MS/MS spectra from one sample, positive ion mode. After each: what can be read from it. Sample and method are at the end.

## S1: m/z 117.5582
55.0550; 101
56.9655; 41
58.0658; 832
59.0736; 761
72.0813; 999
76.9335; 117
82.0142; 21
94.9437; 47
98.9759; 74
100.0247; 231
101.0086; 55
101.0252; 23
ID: No formula scored well. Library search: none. Retention 0.8 min.

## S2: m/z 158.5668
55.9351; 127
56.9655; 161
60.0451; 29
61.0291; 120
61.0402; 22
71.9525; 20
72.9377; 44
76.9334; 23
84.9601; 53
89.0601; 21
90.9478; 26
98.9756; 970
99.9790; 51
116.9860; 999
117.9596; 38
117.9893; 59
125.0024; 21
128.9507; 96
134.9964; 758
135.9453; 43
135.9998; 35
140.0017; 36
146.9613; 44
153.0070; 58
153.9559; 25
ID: Reads as inorganic or metal-containing ion. Confidence 0.65. Retention 0.7 min.

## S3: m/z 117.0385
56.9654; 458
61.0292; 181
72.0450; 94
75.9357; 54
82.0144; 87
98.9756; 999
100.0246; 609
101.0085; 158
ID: No formula scored well. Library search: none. Retention 0.7 min.

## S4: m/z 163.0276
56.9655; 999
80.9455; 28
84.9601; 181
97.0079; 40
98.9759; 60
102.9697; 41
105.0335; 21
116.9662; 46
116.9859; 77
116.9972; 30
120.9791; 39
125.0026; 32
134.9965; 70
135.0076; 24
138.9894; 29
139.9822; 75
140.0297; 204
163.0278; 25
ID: Probably not a sample metabolite as such: calcium adduct ion, CaC4H11O4+. Confidence 0.63. Retention 0.8 min.

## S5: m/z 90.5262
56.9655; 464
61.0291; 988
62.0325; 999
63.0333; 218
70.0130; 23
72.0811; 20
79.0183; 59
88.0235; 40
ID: No formula scored well. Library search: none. Retention 0.8 min.

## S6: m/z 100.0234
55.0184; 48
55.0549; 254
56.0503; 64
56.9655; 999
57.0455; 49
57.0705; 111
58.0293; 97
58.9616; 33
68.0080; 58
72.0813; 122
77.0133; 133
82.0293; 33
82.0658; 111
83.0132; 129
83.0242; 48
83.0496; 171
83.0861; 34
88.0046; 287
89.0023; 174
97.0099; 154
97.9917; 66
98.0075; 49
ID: No formula scored well. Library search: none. Retention 0.7 min.

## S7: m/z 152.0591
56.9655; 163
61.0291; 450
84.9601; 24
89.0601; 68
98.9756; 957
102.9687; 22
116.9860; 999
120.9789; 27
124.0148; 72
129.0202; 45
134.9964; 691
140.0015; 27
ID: Low-mass fragments fit 89.0601 C4H9O2+. No formula scored well. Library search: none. Retention 0.8 min.

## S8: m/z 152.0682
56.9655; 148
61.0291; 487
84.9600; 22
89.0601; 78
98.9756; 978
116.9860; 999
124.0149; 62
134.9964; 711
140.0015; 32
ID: Ion formula C6H11NNaO2+; adduct and structure open. This ion alone may not settle the call. Much of the strong signal is not assigned to this ion. Retention 0.7 min.

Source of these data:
Mass spectrometer: Q Exactive Plus
Material: backyard soil
Method: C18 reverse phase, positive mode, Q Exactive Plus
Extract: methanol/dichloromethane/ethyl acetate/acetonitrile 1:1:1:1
State: OK
Setting: city: Choctaw
Project: Universtiy of Oklahoma USA soils 2019
Keywords: soil, citizen science
